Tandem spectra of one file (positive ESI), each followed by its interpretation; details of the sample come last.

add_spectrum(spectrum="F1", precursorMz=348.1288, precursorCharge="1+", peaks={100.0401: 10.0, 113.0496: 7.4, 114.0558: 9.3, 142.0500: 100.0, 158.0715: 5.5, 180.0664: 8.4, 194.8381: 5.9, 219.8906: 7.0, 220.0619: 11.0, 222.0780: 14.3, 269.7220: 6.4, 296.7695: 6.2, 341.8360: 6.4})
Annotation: Tentative composition C14H22NO9+. tR 5.6 min.
Structure candidates for C14H21NO9 [M+H]+, most likely first: O=C(O)CCOCCOCCOCCC(=O)ON1C(=O)CCC1=O 10%; CC(=O)NC1C(O)OC(C(=O)C(C)O)C(O)(C(C)=O)C1(O)C(C)=O 5%; none of these 85%
Annotated peaks: 220.0619 = C11H10NO4+; 180.0664 = C9H10NO3+; 142.0500 = C6H8NO3+; 114.0558 = C5H8NO2+; 100.0401 = C4H6NO2+

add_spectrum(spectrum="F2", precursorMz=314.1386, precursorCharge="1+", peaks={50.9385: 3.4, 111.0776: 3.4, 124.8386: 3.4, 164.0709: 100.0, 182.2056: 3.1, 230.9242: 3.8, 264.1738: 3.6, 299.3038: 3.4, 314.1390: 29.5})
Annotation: Likely formula C18H19NO4 ([M+H]+, ion C18H20NO4+). tR 5.7 min.
Annotated peaks: 314.1390 = precursor; 164.0709 = C9H10NO2+

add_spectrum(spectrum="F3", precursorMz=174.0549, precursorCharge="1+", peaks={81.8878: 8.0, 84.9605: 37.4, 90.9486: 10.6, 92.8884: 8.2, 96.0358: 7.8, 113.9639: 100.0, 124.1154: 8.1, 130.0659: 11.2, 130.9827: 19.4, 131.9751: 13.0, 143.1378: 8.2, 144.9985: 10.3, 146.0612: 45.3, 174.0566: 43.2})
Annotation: Likely formula C10H7NO2 ([M+H]+, ion C10H8NO2+). Some main peaks are unassigned, so the spectrum may be mixed. tR 6.5 min.

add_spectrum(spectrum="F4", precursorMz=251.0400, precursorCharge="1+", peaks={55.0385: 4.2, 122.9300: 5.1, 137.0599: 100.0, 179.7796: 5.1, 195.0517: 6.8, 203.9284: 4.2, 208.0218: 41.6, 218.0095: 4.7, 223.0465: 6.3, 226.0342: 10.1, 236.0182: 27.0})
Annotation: Formula candidates: C8H11O9+, score 0.43. tR 6.8 min.

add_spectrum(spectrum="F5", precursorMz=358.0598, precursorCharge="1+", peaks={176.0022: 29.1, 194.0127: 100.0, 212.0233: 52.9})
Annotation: Formula candidates: C14H16NO8S+, score 0.37. tR 6.8 min.

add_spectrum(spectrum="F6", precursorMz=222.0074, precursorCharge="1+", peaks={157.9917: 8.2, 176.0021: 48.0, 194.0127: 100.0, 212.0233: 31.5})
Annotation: Probably not a sample metabolite as such: calcium adduct ion, CaC8H8NO4+. tR 6.8 min.

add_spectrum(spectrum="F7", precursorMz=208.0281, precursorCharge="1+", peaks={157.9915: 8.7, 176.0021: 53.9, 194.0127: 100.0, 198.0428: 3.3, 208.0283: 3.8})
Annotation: Probably not a sample metabolite as such: calcium adduct ion, CaC8H10NO3+. tR 6.8 min.

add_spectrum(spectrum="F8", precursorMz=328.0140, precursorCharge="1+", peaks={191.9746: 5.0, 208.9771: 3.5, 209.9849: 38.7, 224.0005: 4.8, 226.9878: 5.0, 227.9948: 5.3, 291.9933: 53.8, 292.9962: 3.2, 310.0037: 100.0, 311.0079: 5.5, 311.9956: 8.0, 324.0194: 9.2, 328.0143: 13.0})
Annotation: Likely formula C14H11Cl2NO4 ([M+H]+, ion C14H12Cl2NO4+). tR 6.8 min.
Structure candidates for C14H11Cl2NO4 [M+H]+, most likely first: O=C(O)c1ccccc1Nc1c(Cl)cc(O)c(CO)c1Cl 21%; none of these 79%
Annotated peaks: 328.0143 = precursor; 310.0037 = C14H10Cl2NO3+ loss of H2O; 291.9933 = C14H8Cl2NO2+ loss of 2 H2O

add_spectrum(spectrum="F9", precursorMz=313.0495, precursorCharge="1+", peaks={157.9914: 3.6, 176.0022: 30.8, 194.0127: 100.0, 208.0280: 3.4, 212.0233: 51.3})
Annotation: Formula candidates: C12H13N2O6S+, score 0.53. The first would be C12H12N2O6S as [M+H]+. Under C12H13N2O6S+: main product ions: 194.0127 C5H8NO5S+, 176.0022 C5H6NO4S+. tR 6.9 min.

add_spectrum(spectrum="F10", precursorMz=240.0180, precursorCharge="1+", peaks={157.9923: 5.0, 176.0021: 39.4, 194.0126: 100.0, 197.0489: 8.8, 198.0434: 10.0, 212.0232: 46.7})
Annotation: Tentative composition C3H12N3NaO4PS+. tR 6.9 min.

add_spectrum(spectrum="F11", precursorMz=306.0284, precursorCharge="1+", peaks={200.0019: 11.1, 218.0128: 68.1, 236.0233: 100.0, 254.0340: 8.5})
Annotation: Formula candidates: C10H12NO8S+, score 0.80. The first would be C10H11NO8S as [M+H]+. Under C10H12NO8S+: peaks explained: 236.0233 C7H10NO6S+, 218.0128 C7H8NO5S+, 200.0019 C7H6NO4S+. tR 7.1 min.

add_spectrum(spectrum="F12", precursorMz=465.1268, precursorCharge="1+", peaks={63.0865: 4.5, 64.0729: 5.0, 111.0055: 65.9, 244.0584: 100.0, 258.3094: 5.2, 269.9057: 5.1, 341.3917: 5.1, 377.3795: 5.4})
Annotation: Formula candidates: C22H22N2NaO8+, score 0.38. tR 7.1 min.

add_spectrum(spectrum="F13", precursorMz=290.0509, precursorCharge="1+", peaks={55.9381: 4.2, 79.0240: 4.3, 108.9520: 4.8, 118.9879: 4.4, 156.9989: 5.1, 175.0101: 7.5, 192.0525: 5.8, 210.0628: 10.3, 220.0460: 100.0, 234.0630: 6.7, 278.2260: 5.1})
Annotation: Formula candidates: C10H12NO9+, score 0.46. tR 7.1 min.

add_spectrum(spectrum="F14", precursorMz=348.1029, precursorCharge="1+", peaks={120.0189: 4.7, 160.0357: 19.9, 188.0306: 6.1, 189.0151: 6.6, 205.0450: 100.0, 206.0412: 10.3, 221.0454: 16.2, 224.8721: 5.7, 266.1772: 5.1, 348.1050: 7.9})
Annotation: Formula candidates: C14H23NO5PS+, score 0.16. tR 7.2 min.

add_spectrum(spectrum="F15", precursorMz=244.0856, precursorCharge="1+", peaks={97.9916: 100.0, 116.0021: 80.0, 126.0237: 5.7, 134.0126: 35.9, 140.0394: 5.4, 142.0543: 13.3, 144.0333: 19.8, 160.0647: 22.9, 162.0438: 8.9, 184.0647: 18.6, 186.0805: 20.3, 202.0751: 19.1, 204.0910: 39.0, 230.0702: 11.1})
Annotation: Probably not a sample metabolite as such: calcium adduct ion, CaC9H18NO4+. tR 7.5 min.

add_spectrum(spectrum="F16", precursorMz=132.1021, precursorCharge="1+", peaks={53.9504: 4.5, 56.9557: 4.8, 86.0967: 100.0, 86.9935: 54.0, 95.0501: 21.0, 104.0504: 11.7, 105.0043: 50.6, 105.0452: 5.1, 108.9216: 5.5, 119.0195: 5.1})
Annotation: Likely formula C6H13NO2 ([M+H]+, ion C6H14NO2+). Some main peaks are unassigned, so the spectrum may be mixed. tR 7.5 min.

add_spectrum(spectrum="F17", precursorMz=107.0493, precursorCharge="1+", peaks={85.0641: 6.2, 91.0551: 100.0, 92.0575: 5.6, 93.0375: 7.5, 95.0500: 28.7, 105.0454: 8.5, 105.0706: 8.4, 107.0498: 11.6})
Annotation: Composition C7H7O+; not identified further. tR 7.8 min.

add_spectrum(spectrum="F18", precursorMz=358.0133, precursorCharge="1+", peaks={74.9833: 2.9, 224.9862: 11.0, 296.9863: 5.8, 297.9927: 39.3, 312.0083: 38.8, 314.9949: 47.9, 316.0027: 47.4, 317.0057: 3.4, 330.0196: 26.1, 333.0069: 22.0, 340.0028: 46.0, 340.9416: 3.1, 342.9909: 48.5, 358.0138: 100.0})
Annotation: Losses from the precursor: H2O to 340.0028, C2H2O to 316.0027, CH2O2 to 312.0083, C2H4O2 to 297.9927. tR 7.9 min.

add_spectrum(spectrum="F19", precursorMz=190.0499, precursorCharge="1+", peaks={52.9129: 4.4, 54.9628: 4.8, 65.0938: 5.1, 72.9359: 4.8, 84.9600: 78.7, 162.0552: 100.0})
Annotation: [M+H]+ of C10H7NO3; best candidate, uncertain: Kynurenic acid, O=C(O)c1cc(=O)c2ccccc2[nH]1. tR 7.9 min.
Structure candidates for C10H7NO3 [M+H]+, most likely first: Kynurenic acid, O=C(O)c1cc(=O)c2ccccc2[nH]1 61%; (8-hydroxyquinolin-2-yl) formate, O=COc1ccc2cccc(O)c2n1 6%; 4-acetyl-1,3-benzoxazole-2-carbaldehyde, CC(=O)c1cccc2oc(C=O)nc12 3%; none of these 30%
Annotated peaks: 162.0552 = C9H8NO2+ loss of CO

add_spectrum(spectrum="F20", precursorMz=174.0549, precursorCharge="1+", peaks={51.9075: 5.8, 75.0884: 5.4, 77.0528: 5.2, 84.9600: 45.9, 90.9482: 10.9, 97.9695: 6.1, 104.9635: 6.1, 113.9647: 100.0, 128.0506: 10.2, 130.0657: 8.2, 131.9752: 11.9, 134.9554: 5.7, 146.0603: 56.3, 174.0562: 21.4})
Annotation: Likely formula C10H7NO2 ([M+H]+, ion C10H8NO2+). Some main peaks are unassigned, so the spectrum may be mixed. tR 8.0 min.

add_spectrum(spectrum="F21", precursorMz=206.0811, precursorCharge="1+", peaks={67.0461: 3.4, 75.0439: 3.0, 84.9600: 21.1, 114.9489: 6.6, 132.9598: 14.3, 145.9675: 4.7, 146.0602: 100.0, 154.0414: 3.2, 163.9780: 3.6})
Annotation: Likely formula C11H11NO3 ([M+H]+, ion C11H12NO3+). tR 8.1 min.
Annotated peaks: 146.0602 = C9H8NO+ loss of C2H4O2

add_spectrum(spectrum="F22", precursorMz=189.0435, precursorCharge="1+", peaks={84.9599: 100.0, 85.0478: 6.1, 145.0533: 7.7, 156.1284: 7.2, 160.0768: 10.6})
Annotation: Probably not a sample metabolite as such: calcium adduct ion, CaC6H13O4+. tR 8.1 min.

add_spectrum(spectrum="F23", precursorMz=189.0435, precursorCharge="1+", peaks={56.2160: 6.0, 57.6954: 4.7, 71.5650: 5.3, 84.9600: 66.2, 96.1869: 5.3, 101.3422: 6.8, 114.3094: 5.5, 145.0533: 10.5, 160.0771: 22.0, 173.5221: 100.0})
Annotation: Probably not a sample metabolite as such: calcium adduct ion, CaC6H13O4+. tR 8.3 min.

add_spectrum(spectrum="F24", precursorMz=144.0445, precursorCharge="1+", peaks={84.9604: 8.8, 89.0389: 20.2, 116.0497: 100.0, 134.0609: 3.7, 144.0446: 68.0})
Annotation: Tentative composition C9H6NO+. tR 8.4 min.
Structure candidates for C9H5NO [M+H]+, most likely first: 2-isocyanatoethynylbenzene, O=C=NC#Cc1ccccc1 6%; O=C=NC1=Cc2ccccc21 (in silico) 5%; none of these 89%
Annotated peaks: 144.0446 = precursor; 116.0497 = C8H6N+ loss of CO; 89.0389 = C7H5+ loss of C2HNO

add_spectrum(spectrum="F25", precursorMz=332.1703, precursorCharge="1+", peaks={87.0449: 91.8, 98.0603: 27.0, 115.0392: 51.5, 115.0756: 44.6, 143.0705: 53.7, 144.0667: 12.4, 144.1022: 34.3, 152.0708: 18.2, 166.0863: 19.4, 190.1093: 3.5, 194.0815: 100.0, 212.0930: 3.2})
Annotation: Formula candidates: C15H26NO7+, score 0.83. Under C15H26NO7+: fragments: 166.0863 C9H12NO2+, 152.0708 C8H10NO2+, 143.0705 C7H11O3+, 115.0756 C6H11O2+, 115.0392 C5H7O3+, 87.0449 C4H7O2+. tR 8.4 min.

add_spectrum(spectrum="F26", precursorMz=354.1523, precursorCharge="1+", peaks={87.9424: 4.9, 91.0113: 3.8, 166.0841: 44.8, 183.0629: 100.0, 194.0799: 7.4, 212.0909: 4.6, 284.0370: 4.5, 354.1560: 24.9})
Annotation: Formula candidates: C15H25NNaO7+, score 0.46. tR 8.4 min.

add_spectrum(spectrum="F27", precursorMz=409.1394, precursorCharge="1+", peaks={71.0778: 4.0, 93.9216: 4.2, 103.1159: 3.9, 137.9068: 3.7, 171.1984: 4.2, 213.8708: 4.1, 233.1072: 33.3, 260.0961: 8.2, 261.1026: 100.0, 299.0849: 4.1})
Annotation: Likely formula C22H20N2O6 ([M+H]+, ion C22H21N2O6+). tR 8.6 min.
Annotated peaks: 261.1026 = C17H13N2O+; 233.1072 = C16H13N2+

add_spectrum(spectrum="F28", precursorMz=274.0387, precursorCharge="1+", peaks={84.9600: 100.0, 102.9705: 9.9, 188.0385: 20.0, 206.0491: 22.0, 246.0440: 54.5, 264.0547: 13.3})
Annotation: Probably not a sample metabolite as such: calcium adduct ion, CaC12H12NO4+. tR 8.7 min.

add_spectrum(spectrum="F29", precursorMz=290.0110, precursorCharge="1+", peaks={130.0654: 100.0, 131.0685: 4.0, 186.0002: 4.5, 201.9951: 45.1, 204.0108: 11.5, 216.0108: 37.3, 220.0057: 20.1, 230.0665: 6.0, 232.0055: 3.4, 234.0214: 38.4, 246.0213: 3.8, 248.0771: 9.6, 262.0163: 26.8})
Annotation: Losses from the precursor: CO to 262.0163, C2H2O3 to 216.0108, C3H2O3 to 204.0108. tR 8.7 min.

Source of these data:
MS platform: Thermo Fusion
Run type: standard
Material: metabolite standards
Study: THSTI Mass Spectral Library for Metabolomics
Keywords: metabolomics, standards
Repository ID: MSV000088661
